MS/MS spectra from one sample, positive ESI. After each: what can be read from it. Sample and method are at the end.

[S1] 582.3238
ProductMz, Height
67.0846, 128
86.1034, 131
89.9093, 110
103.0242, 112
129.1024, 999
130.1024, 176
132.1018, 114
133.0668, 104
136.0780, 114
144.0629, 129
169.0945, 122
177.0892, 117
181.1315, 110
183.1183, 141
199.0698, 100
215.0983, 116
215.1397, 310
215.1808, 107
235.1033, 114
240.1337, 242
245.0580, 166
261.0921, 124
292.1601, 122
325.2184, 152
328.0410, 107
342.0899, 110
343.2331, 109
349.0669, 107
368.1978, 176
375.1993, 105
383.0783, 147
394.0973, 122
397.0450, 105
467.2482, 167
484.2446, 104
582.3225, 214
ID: Ion C26H44N7O8+, likely [M+H]+ of C26H43N7O8; structure open. This scan alone may not settle the call. Confidence 0.78. RT = 2.6 min.
Peak assignments: 129.1024 C6H13N2O+; 132.1018 C6H14NO2+; 199.0698 C8H11N2O4+; 215.0983 C4H15N4O6+; 215.1397 C10H19N2O3+; 235.1033 C7H15N4O5+; 240.1337 C11H18N3O3+; 292.1601 C10H22N5O5+; 342.0899 C13H16N3O8+; 343.2331 C16H31N4O4+; 467.2482 C22H35N4O7+; 582.3225 C26H44N7O8+ precursor

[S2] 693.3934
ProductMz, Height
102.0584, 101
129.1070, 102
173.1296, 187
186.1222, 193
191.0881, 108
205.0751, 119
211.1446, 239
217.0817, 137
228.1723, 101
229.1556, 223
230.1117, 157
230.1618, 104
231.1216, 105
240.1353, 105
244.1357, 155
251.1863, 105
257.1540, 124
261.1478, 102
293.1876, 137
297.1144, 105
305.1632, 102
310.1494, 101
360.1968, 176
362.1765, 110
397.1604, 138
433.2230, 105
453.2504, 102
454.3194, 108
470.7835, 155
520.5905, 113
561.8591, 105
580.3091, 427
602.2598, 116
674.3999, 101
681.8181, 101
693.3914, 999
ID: Best ion formula, uncertain: C35H54N6NaO7+. This ion alone may not settle the call. Confidence 0.52. RT = 4.4 min.
Peak assignments: 205.0751 C14H9N2+; 244.1357 C7H19N5NaO3+; 261.1478 C16H21O3+; 693.3914 C35H54N6NaO7+ precursor

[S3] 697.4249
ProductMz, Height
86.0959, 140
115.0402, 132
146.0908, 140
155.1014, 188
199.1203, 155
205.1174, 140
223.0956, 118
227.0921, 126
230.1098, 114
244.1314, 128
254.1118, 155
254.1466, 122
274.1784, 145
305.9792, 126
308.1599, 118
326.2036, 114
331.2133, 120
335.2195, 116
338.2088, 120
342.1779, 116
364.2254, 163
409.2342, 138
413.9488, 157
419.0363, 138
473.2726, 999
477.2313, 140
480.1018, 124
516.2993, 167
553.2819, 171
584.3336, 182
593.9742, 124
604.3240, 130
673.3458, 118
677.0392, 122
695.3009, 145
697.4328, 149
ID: Low-mass fragments fit 146.0908 C5H12N3O2+, 86.0959 C5H12N+. Formula: undetermined. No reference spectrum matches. RT = 4.9 min

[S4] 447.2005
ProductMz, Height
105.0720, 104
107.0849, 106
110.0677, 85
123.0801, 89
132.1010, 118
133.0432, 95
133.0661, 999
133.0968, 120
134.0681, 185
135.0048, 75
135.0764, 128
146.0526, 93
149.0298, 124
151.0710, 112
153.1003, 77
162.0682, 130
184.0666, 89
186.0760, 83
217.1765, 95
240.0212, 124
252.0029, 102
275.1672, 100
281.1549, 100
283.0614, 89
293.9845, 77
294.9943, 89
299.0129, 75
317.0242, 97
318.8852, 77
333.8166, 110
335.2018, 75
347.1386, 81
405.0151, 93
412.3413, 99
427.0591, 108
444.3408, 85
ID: Best ion formula, uncertain: C24H31O8+. This scan alone may not settle the call. RT = 5.4 min

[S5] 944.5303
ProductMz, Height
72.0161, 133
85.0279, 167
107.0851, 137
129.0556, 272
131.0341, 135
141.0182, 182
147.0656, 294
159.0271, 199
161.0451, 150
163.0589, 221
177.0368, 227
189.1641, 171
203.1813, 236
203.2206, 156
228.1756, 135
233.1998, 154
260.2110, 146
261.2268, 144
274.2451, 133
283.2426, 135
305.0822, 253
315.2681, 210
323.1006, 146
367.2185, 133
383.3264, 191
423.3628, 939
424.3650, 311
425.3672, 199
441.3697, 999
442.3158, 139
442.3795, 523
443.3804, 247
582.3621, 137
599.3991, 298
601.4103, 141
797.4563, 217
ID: Low-mass fragments fit 107.0851 C8H11+, 85.0279 C4H5O2+. Formula: undetermined. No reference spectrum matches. RT = 5.5 min

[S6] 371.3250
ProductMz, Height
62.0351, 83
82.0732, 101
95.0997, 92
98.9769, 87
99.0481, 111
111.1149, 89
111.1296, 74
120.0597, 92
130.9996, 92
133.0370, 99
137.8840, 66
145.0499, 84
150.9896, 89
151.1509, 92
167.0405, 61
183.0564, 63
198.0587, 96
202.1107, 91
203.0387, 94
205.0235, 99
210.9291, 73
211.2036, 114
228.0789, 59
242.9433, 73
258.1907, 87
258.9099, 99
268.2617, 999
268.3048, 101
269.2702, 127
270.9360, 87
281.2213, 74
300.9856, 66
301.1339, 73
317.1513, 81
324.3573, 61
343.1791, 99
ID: Ion formula C21H43N2O3+; adduct and structure open. This scan alone may not settle the call. Confidence 0.97. RT = 6.1 min.
Peak assignments: 211.2036 C14H27O+; 268.2617 C17H34NO+

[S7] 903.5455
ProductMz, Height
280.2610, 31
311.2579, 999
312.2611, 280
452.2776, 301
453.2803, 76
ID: Best ion formula, uncertain: C42H85N2O14P2+. Class: Glycerophospholipids. Confidence 0.82. RT = 6.2 min

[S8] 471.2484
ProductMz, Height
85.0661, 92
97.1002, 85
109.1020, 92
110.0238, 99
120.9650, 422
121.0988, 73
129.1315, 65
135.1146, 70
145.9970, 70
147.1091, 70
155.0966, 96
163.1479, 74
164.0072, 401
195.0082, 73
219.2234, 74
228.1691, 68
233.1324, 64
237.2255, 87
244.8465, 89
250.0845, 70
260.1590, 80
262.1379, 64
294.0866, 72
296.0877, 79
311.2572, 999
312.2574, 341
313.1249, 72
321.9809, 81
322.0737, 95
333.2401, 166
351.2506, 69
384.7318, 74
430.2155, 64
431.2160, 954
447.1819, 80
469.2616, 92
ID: Low-mass fragments fit 163.1479 C12H19+, 110.0238 C5H4NO2+, 109.1020 C8H13+, 97.1002 C7H13+. Formula: undetermined. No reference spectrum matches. RT = 6.2 min

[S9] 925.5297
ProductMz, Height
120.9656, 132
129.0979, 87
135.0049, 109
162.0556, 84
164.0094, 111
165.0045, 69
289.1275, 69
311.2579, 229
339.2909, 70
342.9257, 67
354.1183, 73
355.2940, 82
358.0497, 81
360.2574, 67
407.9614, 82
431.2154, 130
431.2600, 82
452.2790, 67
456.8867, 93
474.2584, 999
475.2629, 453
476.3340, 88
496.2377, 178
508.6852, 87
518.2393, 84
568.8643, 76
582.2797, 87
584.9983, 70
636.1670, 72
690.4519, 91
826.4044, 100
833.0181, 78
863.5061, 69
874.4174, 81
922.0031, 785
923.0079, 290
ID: Best ion formula, uncertain: C42H84N2NaO14P2+. This ion alone may not settle the call. Confidence 0.69. RT = 6.2 min.
Peak assignments: 135.0049 C5H4NaO3+; 582.2797 C22H50NO12P2+

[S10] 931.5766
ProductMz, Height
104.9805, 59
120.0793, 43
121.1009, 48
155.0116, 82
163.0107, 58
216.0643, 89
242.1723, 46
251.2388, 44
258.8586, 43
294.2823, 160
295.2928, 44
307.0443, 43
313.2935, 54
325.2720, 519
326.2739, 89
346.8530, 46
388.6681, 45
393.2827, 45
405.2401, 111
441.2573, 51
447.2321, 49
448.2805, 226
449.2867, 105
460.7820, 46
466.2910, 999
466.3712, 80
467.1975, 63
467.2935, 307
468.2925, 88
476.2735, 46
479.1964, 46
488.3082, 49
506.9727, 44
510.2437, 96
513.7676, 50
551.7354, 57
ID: Best ion formula, uncertain: C44H89N2O14P2+. Class: Glycerophospholipids. Confidence 0.81. RT = 6.6 min.
Peak assignments: 104.9805 C2HO5+; 120.0793 C8H10N+; 121.1009 C9H13+; 242.1723 C13H24NO3+; 325.2720 C20H37O3+

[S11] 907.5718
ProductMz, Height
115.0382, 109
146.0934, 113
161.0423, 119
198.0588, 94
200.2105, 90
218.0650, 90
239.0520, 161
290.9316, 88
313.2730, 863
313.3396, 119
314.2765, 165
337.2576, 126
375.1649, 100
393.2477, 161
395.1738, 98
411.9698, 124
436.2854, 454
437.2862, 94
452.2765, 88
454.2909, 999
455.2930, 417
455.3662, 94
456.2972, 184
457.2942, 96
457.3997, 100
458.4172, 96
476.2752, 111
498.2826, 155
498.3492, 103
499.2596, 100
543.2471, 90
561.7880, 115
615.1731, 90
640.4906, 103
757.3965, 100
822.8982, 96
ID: Best ion formula, uncertain: C42H89N2O14P2+. This scan alone may not settle the call. Confidence 0.81. RT = 6.7 min.
Peak assignments: 115.0382 C5H7O3+; 218.0650 C8H12NO6+; 239.0520 C6H11N2O8+; 458.4172 C27H56NO4+; 499.2596 C22H45O8P2+; 640.4906 C33H71NO8P+

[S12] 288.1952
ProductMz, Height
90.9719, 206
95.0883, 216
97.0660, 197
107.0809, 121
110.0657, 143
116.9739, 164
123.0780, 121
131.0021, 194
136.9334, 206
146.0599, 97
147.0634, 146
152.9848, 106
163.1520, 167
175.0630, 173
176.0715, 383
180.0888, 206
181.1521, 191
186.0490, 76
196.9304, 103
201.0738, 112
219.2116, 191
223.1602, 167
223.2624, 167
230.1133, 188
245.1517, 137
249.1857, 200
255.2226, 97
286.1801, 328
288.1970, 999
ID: Best ion formula, uncertain: C18H26NO2+. Some main peaks are unassigned, so the spectrum may be mixed. RT = 6.8 min

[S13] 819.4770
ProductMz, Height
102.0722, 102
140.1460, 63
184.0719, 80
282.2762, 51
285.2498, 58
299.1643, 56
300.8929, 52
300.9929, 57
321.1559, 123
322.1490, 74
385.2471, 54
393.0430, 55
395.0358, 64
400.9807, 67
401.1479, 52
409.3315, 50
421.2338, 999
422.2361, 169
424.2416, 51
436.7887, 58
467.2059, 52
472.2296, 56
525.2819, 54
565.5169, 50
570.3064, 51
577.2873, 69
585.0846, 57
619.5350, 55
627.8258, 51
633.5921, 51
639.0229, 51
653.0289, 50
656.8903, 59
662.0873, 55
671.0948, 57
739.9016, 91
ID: [2M+Na]+ of C18H39O7P; probably Tri(butoxyethyl)phosphate, CCCCOCCOP(=O)(OCCOCCCC)OCCOCCCC or a near isomer. This ion alone may not settle the call. Confidence 0.70. RT = 7.1 min.
Peak assignments: 565.5169 C34H70NaO4+

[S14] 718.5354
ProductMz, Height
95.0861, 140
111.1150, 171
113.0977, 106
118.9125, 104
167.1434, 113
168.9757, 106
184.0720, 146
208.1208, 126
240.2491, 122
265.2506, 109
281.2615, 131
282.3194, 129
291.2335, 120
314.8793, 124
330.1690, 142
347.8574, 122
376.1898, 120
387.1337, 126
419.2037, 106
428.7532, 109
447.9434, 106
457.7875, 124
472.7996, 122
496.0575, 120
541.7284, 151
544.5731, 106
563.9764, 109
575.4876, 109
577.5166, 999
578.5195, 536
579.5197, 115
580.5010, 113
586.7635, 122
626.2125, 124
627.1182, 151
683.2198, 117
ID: Ion formula C39H77NO8P+; adduct and structure open. RT = 7.3 min

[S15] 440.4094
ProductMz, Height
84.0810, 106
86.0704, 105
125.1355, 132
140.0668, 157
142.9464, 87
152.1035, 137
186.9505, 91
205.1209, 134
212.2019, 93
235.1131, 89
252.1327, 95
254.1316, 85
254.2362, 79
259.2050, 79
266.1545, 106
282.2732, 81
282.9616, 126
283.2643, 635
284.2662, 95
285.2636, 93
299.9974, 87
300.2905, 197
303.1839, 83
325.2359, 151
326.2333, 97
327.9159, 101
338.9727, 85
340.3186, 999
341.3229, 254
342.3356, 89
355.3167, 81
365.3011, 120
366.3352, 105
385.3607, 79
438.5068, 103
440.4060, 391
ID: Best ion formula, uncertain: C27H54NO3+. Confidence 0.60. RT = 7.6 min.
Peak assignments: 84.0810 C5H10N+; 212.2019 C13H26NO+; 283.2643 C18H35O2+; 300.2905 C18H38NO2+; 340.3186 C21H42NO2+; 342.3356 C21H44NO2+ (C6H10O lost); 355.3167 C22H43O3+ (C5H11N lost); 366.3352 C23H44NO2+ (C4H10O lost); 440.4060 C27H54NO3+ precursor

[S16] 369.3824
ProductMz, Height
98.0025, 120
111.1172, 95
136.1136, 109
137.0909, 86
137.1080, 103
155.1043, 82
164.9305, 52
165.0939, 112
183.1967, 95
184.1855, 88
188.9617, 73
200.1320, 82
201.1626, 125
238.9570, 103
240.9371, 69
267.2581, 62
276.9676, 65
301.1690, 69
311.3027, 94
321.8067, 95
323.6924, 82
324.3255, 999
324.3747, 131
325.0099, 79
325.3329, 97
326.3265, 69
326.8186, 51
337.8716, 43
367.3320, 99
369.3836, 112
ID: Ion C23H49N2O+, likely [M+H]+ of C23H48N2O; structure open. This scan alone may not settle the call. Confidence 0.77. RT = 7.9 min.
Peak assignments: 111.1172 C8H15+; 311.3027 C19H39N2O+ (C4H10 lost); 324.3255 C21H42NO+ (C2H7N lost); 369.3836 C23H49N2O+ precursor
Candidates for C23H48N2O [M+H]+, with the chance of each: Stearamidopropyl dimethylamine, CCCCCCCCCCCCCCCCCC(=O)NCCCN(C)C (0.33); N-[3-(dimethylamino)propyl]-16-methylheptadecanamide, CC(C)CCCCCCCCCCCCCCC(=O)NCCCN(C)C (0.10); none of these (0.57)

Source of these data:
Source: Achromobacter xylosoxidans
Mass spectrometer: maXis
Study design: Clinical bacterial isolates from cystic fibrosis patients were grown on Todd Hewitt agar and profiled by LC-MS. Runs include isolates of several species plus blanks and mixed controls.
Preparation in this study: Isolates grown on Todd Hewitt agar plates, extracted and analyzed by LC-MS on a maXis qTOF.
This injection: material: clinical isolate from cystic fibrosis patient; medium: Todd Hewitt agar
Data set: CF Strains Todd Hewitt Agar
Repository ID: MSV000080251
